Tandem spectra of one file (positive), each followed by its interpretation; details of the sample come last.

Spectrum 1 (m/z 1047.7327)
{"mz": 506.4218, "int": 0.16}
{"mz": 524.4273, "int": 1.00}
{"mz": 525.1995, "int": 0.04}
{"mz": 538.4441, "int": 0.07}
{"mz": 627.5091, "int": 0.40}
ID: Composition C52H109N2O14P2+; not identified further. A better scan would help confirm this. Some main peaks are unassigned, so the spectrum may be mixed. tR 549 s.

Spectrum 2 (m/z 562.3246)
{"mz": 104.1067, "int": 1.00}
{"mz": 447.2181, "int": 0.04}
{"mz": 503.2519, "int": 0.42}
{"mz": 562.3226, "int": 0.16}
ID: A weak lead: LPC 18:0, C26H54NO7P, [M+K]+. tR 554 s.
Peak assignments: 104.1067 C5H14NO+; 503.2519 C23H45KO7P+; 562.3226 precursor

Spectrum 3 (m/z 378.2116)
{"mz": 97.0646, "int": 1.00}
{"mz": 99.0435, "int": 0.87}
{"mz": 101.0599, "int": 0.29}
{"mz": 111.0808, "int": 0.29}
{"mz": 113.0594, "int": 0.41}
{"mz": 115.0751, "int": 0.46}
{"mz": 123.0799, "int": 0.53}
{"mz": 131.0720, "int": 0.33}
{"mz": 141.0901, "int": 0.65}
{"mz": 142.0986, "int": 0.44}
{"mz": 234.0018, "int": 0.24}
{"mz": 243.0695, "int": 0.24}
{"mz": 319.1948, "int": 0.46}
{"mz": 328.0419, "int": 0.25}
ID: Ion formula probably C17H32NO8+. A better scan would help confirm this. tR 519 s.
Peak assignments: 97.0646 C6H9O+; 99.0435 C5H7O2+; 101.0599 C5H9O2+; 111.0808 C7H11O+; 113.0594 C6H9O2+; 115.0751 C6H11O2+; 123.0799 C8H11O+; 141.0901 C8H13O2+

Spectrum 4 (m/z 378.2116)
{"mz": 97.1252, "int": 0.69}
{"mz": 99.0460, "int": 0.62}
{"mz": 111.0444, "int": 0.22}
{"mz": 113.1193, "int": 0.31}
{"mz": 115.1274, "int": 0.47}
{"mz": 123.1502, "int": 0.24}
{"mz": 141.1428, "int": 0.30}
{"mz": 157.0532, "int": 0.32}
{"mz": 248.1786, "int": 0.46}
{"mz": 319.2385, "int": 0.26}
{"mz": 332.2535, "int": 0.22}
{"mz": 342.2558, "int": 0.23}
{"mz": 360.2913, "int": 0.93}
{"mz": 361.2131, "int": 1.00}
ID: Ion formula probably C17H32NO8+. A better scan would help confirm this. tR 520 s.

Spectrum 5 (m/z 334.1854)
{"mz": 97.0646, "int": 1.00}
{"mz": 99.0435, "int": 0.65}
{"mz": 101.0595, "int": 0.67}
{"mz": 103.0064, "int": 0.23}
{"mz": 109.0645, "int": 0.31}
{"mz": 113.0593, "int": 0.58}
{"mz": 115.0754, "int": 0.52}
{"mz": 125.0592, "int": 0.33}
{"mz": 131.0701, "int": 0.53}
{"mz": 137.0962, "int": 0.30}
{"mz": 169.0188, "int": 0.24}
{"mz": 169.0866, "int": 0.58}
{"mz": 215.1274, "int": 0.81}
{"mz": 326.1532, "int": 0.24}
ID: Ion formula probably C15H28NO7+. The call may need more than this one scan. tR 512 s.
Peak assignments: 97.0646 C6H9O+; 99.0435 C5H7O2+; 101.0595 C5H9O2+; 109.0645 C7H9O+; 113.0593 C6H9O2+; 115.0754 C6H11O2+; 125.0592 C7H9O2+; 131.0701 C6H11O3+; 137.0962 C9H13O+; 169.0866 C9H13O3+; 215.1274 C11H19O4+

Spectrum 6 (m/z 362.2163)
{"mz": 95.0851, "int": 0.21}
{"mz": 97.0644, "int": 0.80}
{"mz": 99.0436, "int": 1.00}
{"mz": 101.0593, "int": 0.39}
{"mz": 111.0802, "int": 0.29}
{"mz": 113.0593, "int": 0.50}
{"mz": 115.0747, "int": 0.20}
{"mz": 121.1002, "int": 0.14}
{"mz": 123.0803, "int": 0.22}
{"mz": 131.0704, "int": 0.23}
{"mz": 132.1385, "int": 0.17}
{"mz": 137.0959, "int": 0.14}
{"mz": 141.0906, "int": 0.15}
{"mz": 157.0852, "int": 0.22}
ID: Ion C17H32NO7+, likely [M+NH4]+ of C17H28O7; structure open. tR 543 s.
Peak assignments: 95.0851 C7H11+; 97.0644 C6H9O+; 99.0436 C5H7O2+; 101.0593 C5H9O2+; 111.0802 C7H11O+; 113.0593 C6H9O2+; 115.0747 C6H11O2+; 121.1002 C9H13+; 123.0803 C8H11O+; 131.0704 C6H11O3+; 137.0959 C9H13O+; 141.0906 C8H13O2+; 157.0852 C8H13O3+

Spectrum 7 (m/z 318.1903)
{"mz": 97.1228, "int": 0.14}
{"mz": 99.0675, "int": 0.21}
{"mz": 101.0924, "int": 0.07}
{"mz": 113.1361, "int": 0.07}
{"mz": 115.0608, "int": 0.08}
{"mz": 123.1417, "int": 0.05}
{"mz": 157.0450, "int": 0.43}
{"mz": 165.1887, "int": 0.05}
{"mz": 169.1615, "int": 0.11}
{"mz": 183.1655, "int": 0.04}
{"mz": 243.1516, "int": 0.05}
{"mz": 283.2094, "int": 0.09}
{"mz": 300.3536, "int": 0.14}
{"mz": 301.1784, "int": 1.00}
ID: Composition C15H28NO6+; not identified further. A better scan would help confirm this. Some main peaks are unassigned, so the spectrum may be mixed. tR 514 s.

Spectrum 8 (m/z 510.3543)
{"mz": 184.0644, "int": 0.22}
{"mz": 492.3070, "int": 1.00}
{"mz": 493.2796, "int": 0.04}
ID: Ion formula probably C25H53NO7P+. Some main peaks are unassigned, so the spectrum may be mixed. tR 507 s.

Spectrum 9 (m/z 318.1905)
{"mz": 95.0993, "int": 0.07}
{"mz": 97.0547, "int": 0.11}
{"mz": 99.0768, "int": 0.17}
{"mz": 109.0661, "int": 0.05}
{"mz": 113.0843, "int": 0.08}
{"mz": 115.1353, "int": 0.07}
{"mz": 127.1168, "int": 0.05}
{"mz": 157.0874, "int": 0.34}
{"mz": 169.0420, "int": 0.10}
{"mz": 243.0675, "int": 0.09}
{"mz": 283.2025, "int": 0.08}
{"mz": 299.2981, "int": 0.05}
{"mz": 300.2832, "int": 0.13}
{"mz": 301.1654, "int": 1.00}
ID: Ion formula probably C15H28NO6+. A better scan would help confirm this. tR 523 s.

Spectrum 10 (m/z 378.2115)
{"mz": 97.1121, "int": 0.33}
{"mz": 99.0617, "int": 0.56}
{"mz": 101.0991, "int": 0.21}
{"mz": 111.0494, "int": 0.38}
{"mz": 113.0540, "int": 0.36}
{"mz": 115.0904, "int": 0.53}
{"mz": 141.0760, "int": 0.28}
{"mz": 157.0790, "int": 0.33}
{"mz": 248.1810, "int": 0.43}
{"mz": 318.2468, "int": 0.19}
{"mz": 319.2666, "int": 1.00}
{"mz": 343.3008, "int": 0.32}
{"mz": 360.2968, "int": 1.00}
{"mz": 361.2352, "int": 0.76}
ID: Ion formula probably C17H32NO8+. A better scan would help confirm this. Some main peaks are unassigned, so the spectrum may be mixed. tR 512 s.

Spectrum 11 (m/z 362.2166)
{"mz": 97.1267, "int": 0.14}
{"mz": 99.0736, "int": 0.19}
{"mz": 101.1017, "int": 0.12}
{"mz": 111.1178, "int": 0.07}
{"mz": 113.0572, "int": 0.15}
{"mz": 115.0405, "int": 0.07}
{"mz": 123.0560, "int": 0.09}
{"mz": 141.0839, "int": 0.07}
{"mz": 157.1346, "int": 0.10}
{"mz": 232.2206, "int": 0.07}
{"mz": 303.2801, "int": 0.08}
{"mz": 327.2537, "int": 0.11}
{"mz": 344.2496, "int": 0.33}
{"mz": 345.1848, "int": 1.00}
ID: Composition C17H32NO7+; not identified further. A better scan would help confirm this. tR 522 s.

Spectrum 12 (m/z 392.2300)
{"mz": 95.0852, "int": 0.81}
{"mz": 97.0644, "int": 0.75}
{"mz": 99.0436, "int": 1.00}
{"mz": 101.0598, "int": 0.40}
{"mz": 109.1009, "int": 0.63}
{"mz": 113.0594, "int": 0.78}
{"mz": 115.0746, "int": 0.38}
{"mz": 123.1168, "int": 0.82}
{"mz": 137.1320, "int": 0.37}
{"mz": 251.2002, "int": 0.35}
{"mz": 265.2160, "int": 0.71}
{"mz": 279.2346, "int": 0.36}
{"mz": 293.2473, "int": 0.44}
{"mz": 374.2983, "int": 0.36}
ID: Small ions: 137.1320 C10H17+, 123.1168 C9H15+, 113.0594 C6H9O2+, 109.1009 C8H13+, 101.0598 C5H9O2+, 99.0436 C5H7O2+, 97.0644 C6H9O+, 95.0852 C7H11+. No confident formula. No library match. tR 539 s.

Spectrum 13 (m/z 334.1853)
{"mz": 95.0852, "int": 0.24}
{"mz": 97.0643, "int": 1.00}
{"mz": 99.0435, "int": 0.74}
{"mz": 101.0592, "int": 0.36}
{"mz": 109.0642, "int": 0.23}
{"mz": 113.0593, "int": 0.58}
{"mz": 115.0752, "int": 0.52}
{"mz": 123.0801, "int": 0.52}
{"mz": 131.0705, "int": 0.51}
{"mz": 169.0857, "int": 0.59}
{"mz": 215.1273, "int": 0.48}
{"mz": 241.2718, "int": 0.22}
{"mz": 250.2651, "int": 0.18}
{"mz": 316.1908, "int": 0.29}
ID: Small ions: 131.0705 C6H11O3+, 123.0801 C8H11O+, 115.0752 C6H11O2+, 113.0593 C6H9O2+, 109.0642 C7H9O+, 101.0592 C5H9O2+, 99.0435 C5H7O2+, 97.0643 C6H9O+, 95.0852 C7H11+. Tentative formulas, best first: C15H28NO7+ 0.50. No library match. tR 520 s.

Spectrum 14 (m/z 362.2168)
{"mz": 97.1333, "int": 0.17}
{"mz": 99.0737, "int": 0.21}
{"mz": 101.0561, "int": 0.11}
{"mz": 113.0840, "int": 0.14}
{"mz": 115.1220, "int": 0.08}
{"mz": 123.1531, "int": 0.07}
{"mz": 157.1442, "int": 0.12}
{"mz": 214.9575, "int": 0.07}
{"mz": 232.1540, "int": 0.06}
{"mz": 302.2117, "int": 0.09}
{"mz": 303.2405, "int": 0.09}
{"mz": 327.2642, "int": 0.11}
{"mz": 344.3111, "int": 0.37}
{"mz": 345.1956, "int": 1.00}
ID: Ion formula probably C17H32NO7+. A better scan would help confirm this. tR 513 s.

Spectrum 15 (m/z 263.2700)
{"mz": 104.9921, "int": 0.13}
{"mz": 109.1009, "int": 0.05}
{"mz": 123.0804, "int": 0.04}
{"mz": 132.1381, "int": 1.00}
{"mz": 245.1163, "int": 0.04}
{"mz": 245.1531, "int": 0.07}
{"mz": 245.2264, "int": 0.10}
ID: Ion formula probably C14H35N2O2+. tR 525 s.
Peak assignments: 109.1009 C8H13+; 132.1381 C7H18NO+

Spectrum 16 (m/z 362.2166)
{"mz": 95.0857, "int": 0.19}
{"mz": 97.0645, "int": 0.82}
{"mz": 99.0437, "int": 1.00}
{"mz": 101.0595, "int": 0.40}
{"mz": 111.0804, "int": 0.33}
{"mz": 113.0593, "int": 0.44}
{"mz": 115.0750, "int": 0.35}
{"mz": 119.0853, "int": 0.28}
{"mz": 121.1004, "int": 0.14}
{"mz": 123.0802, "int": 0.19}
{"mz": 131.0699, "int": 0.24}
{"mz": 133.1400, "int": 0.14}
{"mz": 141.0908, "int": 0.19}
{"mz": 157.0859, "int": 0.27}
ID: Ion C17H32NO7+, likely [M+NH4]+ of C17H28O7; structure open. tR 521 s.
Peak assignments: 95.0857 C7H11+; 97.0645 C6H9O+; 99.0437 C5H7O2+; 101.0595 C5H9O2+; 111.0804 C7H11O+; 113.0593 C6H9O2+; 115.0750 C6H11O2+; 119.0853 C9H11+; 121.1004 C9H13+; 123.0802 C8H11O+; 131.0699 C6H11O3+; 141.0908 C8H13O2+; 157.0859 C8H13O3+

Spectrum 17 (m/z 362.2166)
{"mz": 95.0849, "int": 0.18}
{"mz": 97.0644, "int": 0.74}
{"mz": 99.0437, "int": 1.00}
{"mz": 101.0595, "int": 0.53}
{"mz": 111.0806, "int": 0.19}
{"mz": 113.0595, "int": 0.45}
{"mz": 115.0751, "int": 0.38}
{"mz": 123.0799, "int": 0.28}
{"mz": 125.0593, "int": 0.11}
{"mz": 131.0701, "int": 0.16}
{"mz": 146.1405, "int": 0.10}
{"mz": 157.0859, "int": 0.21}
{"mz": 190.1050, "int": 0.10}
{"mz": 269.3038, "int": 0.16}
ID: Ion C17H32NO7+, likely [M+NH4]+ of C17H28O7; structure open. tR 530 s.
Peak assignments: 95.0849 C7H11+; 97.0644 C6H9O+; 99.0437 C5H7O2+; 101.0595 C5H9O2+; 111.0806 C7H11O+; 113.0595 C6H9O2+; 115.0751 C6H11O2+; 123.0799 C8H11O+; 125.0593 C7H9O2+; 131.0701 C6H11O3+; 157.0859 C8H13O3+

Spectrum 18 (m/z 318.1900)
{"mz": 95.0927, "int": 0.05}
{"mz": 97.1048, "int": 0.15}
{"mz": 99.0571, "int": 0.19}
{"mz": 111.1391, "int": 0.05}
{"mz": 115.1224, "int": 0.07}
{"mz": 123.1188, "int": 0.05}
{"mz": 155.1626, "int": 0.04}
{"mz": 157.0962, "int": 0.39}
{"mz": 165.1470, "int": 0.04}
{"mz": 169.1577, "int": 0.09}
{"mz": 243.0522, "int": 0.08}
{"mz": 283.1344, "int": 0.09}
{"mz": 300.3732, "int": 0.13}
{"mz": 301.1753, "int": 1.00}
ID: Composition C15H28NO6+; not identified further. A better scan would help confirm this. Some main peaks are unassigned, so the spectrum may be mixed. tR 534 s.

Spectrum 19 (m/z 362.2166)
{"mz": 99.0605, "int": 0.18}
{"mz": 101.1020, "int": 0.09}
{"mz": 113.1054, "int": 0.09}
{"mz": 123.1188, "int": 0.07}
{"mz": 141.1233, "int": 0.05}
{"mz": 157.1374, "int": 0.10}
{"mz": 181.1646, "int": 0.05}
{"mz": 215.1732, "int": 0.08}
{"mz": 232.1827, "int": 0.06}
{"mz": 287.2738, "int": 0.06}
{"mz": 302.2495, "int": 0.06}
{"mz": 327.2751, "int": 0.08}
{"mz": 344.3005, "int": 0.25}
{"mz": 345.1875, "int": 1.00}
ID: Composition C17H32NO7+; not identified further. A better scan would help confirm this. tR 530 s.

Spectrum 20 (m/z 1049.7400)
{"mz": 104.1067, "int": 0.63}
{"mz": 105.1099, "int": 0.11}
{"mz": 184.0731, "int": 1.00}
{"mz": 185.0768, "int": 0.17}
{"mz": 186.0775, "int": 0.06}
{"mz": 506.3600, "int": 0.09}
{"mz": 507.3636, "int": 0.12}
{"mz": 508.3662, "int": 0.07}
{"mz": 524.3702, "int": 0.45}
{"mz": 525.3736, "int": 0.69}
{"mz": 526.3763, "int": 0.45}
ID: Ion formula probably C52H109N2O14P2+. What was isolated is the M+2 isotope of that ion. tR 551 s.

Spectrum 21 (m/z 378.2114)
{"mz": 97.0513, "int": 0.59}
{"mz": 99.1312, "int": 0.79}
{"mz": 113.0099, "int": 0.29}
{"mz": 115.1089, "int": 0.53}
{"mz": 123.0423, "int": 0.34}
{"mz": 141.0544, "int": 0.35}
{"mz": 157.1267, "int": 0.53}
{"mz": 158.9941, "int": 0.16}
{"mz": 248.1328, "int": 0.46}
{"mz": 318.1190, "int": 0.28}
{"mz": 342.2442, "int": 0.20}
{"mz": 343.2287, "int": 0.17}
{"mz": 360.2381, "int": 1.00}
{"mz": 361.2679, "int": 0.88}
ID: Small ions: 141.0544 C7H9O3+. No confident formula. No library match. tR 542 s.

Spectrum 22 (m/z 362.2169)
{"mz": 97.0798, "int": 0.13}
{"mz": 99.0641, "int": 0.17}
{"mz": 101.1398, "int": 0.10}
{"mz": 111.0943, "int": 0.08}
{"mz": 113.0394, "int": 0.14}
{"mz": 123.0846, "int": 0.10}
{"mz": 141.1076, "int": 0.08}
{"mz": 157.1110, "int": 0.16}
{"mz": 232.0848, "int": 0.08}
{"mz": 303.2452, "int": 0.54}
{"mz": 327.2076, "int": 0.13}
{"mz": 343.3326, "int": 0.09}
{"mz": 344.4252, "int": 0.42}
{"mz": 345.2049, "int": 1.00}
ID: Ion formula probably C17H32NO7+. A better scan would help confirm this. tR 505 s.

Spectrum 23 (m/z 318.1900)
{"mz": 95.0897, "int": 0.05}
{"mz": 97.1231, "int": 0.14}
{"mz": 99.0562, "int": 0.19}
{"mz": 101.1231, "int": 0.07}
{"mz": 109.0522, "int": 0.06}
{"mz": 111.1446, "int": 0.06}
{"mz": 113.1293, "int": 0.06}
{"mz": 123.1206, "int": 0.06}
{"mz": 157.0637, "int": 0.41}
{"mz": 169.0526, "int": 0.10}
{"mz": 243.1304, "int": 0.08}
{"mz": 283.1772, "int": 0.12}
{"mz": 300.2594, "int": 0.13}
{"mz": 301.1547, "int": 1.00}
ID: Ion formula probably C15H28NO6+. A better scan would help confirm this. tR 506 s.

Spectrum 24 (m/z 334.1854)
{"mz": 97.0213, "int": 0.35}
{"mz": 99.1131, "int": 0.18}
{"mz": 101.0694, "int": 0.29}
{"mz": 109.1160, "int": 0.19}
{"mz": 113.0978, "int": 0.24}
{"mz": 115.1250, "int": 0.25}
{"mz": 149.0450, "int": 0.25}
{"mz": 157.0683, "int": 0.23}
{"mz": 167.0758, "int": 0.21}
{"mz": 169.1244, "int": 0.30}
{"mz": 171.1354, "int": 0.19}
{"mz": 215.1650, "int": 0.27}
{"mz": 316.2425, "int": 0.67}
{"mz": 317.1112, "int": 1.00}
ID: No confident formula. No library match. tR 531 s.

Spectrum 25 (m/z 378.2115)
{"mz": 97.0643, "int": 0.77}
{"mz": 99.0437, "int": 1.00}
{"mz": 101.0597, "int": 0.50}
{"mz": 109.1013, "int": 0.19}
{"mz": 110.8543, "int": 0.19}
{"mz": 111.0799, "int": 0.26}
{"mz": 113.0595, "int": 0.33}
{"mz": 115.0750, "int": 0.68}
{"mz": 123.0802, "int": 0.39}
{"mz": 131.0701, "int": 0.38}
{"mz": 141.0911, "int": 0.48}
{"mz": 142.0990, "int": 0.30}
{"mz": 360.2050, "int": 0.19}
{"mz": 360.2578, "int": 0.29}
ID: Ion formula probably C17H32NO8+. The call may need more than this one scan. tR 555 s.
Peak assignments: 97.0643 C6H9O+; 99.0437 C5H7O2+; 101.0597 C5H9O2+; 109.1013 C8H13+; 111.0799 C7H11O+; 113.0595 C6H9O2+; 115.0750 C6H11O2+; 123.0802 C8H11O+; 131.0701 C6H11O3+; 141.0911 C8H13O2+

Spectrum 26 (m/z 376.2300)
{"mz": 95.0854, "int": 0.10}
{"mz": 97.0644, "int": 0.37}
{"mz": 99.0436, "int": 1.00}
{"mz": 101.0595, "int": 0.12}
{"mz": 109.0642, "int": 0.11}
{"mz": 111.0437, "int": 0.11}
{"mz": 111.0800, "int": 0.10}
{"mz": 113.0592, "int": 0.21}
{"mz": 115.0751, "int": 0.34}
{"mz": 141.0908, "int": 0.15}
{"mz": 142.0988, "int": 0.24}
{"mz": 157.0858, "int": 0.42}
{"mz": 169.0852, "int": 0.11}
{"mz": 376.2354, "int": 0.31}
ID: Tentative formulas, best first: C16H35NNaO7+ 0.77. Top candidate: [M+Na]+ of C16H35NO7. Assuming C16H35NNaO7+: main product ions: 169.0852 C9H13O3+, 157.0858 C8H13O3+, 141.0908 C8H13O2+, 115.0751 C6H11O2+, 113.0592 C6H9O2+, 111.0800 C7H11O+, 111.0437 C6H7O2+, 109.0642 C7H9O+, 101.0595 C5H9O2+, 99.0436 C5H7O2+, 97.0644 C6H9O+, 95.0854 C7H11+. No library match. tR 526 s.

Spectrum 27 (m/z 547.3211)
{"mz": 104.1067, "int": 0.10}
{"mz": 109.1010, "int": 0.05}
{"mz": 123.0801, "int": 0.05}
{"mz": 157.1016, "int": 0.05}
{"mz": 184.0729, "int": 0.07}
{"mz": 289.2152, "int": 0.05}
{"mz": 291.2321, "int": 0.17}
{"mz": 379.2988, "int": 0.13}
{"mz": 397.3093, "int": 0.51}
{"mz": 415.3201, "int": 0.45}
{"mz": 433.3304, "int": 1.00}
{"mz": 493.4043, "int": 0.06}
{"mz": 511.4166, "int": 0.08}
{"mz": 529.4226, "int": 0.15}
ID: Small ions: 123.0801 C8H11O+, 109.1010 C8H13+, 104.1067 C5H14NO+. No confident formula. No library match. tR 508 s.

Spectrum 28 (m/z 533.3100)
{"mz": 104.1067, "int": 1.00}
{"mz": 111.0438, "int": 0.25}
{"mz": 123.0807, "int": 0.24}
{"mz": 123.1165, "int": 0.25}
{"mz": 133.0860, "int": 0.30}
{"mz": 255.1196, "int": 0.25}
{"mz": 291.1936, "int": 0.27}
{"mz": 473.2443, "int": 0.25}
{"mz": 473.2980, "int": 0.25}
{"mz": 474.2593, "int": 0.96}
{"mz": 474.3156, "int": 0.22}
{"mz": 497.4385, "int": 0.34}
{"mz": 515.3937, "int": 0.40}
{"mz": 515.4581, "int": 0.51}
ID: Small ions: 133.0860 C6H13O3+, 123.1165 C9H15+, 123.0807 C8H11O+, 111.0438 C6H7O2+, 104.1067 C5H14NO+. No confident formula. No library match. tR 509 s.

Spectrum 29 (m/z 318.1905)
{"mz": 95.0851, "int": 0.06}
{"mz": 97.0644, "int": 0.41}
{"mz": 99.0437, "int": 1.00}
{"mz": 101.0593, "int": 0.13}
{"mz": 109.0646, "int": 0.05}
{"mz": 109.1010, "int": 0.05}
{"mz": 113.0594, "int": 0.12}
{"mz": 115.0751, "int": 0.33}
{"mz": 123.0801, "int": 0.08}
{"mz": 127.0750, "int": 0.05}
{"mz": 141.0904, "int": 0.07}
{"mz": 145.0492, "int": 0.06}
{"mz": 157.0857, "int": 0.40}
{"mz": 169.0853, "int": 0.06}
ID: Ion C15H28NO6+, likely [M+NH4]+ of C15H24O6; structure open. tR 522 s.
Peak assignments: 95.0851 C7H11+; 97.0644 C6H9O+; 99.0437 C5H7O2+; 101.0593 C5H9O2+; 109.0646 C7H9O+; 109.1010 C8H13+; 113.0594 C6H9O2+; 115.0751 C6H11O2+; 123.0801 C8H11O+; 127.0750 C7H11O2+; 141.0904 C8H13O2+; 145.0492 C6H9O4+; 157.0857 C8H13O3+; 169.0853 C9H13O3+
Ranked candidates for C15H24O6 [M+NH4]+: CC=COC1C(C2COC(C)(C)O2)OC2OC(C)(C)OC21 (0.11); none of these (0.89)

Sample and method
Species: Homo sapiens
Mass spectrometer: LTQ Velos ETD
Material: blood plasma
Method: LC-MS/MS lipidomics positive mode
Clinical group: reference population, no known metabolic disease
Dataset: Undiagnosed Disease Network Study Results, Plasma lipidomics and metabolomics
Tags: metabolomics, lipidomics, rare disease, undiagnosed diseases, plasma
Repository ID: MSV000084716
